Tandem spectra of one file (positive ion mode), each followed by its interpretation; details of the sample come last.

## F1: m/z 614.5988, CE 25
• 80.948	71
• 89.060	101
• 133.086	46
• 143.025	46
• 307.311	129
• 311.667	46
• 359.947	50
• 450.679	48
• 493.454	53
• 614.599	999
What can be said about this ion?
Small ions: 133.086 C6H13O3+, 89.060 C4H9O2+. Possible markers: 133.086 (polyethylene glycol unit), 89.060 (polyethylene glycol unit).

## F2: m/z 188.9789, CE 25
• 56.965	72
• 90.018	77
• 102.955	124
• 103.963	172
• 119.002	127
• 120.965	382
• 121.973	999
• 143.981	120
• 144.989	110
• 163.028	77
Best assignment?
Likely inorganic or metal-containing ion.

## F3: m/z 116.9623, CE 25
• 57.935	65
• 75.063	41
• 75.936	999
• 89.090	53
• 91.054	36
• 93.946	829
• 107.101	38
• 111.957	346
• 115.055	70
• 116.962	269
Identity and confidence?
Likely inorganic or metal-containing ion.

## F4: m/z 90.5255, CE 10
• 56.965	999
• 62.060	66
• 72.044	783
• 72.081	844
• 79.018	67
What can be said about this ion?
Unassigned.

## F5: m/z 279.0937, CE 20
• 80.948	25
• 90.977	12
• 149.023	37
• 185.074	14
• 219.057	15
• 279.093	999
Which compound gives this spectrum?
Best ion formula, uncertain: C18H16OP+. The call may need more than this one scan.

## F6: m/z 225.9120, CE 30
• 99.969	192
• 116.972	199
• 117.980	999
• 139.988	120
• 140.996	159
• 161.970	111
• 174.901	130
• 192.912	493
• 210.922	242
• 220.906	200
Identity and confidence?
Likely inorganic or metal-containing ion.

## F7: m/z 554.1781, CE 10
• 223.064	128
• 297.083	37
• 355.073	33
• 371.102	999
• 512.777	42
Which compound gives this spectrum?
Likely siloxane background ion. A better scan would help confirm this.

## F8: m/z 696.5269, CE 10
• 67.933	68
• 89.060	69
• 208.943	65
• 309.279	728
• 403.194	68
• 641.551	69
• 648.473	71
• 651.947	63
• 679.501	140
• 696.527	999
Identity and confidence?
Losses from the precursor: NH3 to 679.501. Small ions: 89.060 C4H9O2+. Tentative formulas, best first: C36H74NO11+ 0.10.

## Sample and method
Source given for the study: Homo sapiens
Title: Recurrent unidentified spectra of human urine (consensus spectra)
